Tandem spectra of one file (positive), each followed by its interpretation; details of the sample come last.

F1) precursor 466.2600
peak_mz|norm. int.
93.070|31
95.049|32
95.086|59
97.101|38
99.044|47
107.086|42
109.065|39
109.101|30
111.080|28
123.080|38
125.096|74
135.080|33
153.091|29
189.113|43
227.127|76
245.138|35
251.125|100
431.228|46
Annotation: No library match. Formula: undetermined. By mass alone: 109.101 C8H13+, 107.086 C8H11+, 97.101 C7H13+, 95.086 C7H11+, 93.070 C7H9+. Retention time: 2.8 min.

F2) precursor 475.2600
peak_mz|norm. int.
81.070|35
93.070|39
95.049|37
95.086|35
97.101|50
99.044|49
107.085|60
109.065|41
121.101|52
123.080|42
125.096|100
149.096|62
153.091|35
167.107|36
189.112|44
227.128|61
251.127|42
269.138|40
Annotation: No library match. Tentative formulas, best first: C27H40O5P+ (100% of fragment height). By mass alone: 107.085 C8H11+, 97.101 C7H13+, 95.086 C7H11+, 93.070 C7H9+, 81.070 C6H9+. Retention time: 2.8 min.

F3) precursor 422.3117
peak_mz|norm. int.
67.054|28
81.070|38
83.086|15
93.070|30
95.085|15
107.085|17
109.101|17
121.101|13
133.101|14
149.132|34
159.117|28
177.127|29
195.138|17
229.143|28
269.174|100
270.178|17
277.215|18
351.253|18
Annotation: Ion formula C21H44NO7+; adduct and structure open. Likely class: Fatty Acyls. Retention time: 2.8 min.
Peak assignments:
67.054 = C5H7+
81.070 = C6H9+
83.086 = C6H11+
93.070 = C7H9+
95.085 = C7H11+
107.085 = C8H11+
109.101 = C8H13+
149.132 = C11H17+
159.117 = C12H15+
177.127 = C12H17O+
195.138 = C12H19O2+
229.143 = C12H21O4+ (C9H23NO3 lost)
277.215 = C18H29O2+ (C3H15NO5 lost)
351.253 = C21H35O4+ (H9NO3 lost)

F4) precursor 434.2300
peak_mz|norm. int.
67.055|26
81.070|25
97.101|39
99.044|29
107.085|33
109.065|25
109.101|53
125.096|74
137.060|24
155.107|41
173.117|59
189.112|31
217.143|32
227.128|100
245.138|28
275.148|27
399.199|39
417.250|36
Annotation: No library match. Tentative formulas, best first: C20H37NO7P+ (90% of fragment height). By mass alone: 109.101 C8H13+, 107.085 C8H11+, 97.101 C7H13+, 81.070 C6H9+, 67.055 C5H7+. Retention time: 2.8 min.

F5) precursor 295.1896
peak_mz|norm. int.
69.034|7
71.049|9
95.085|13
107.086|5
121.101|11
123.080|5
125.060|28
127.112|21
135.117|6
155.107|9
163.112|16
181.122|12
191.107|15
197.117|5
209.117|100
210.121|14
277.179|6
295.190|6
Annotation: Ion C17H27O4+, likely [M+H]+ of C17H26O4; structure open. Retention time: 2.8 min.
Peak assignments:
69.034 = C4H5O+
71.049 = C4H7O+
95.085 = C7H11+
107.086 = C8H11+ (C9H16O4 lost)
125.060 = C7H9O2+ (C10H18O2 lost)
127.112 = C8H15O+ (C9H12O3 lost)
135.117 = C10H15+ (C7H12O4 lost)
155.107 = C9H15O2+ (C8H12O2 lost)
163.112 = C11H15O+ (C6H12O3 lost)
181.122 = C11H17O2+ (C6H10O2 lost)
191.107 = C12H15O2+ (C5H12O2 lost)
197.117 = C11H17O3+ (C6H10O lost)
209.117 = C12H17O3+ (C5H10O lost)
277.179 = C17H25O3+ (H2O lost)
295.190 = precursor

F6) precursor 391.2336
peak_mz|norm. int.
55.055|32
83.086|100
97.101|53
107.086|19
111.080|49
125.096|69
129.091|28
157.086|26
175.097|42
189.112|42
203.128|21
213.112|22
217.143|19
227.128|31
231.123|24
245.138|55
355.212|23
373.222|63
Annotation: Ion formula probably C19H35O8+. Retention time: 2.8 min.
Peak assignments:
55.055 = C4H7+
83.086 = C6H11+
97.101 = C7H13+
107.086 = C8H11+
111.080 = C7H11O+
129.091 = C7H13O2+
157.086 = C8H13O3+
175.097 = C8H15O4+
189.112 = C9H17O4+
203.128 = C10H19O4+ (C9H16O4 lost)
213.112 = C11H17O4+ (C8H18O4 lost)
217.143 = C11H21O4+ (C8H14O4 lost)
227.128 = C12H19O4+ (C7H16O4 lost)
231.123 = C11H19O5+ (C8H16O3 lost)
245.138 = C12H21O5+ (C7H14O3 lost)
355.212 = C19H31O6+ (2 H2O lost)
373.222 = C19H33O7+ (H2O lost)

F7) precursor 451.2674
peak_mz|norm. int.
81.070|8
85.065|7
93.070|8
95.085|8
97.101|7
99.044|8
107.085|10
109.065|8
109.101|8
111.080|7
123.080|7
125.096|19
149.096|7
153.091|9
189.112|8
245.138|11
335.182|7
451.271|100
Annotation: Ion formula probably C25H39O7+. Retention time: 2.8 min.
Peak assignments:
81.070 = C6H9+
85.065 = C5H9O+
93.070 = C7H9+
95.085 = C7H11+
97.101 = C7H13+
99.044 = C5H7O2+
107.085 = C8H11+
109.065 = C7H9O+
109.101 = C8H13+
111.080 = C7H11O+
153.091 = C9H13O2+
189.112 = C9H17O4+
245.138 = C12H21O5+
451.271 = precursor

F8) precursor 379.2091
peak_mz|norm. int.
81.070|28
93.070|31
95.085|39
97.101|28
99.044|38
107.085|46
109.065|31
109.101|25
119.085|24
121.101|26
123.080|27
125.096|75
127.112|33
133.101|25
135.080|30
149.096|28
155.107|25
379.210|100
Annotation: Ion formula probably C19H32NaO6+. Another ion of the same compound would help confirm this. Retention time: 2.8 min.
Peak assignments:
81.070 = C6H9+
93.070 = C7H9+
95.085 = C7H11+
97.101 = C7H13+
99.044 = C5H7O2+
107.085 = C8H11+
109.065 = C7H9O+
109.101 = C8H13+
119.085 = C9H11+
127.112 = C8H15O+
155.107 = C9H15O2+
379.210 = precursor

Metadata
Organism: Homo sapiens
MS platform: Q Exactive
Method: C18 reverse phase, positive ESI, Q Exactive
Extract: ethanol-water (9:1)
Material: oral cavity swab
Time: day 1
Keywords: SEED, untargeted metabolomics, fecal
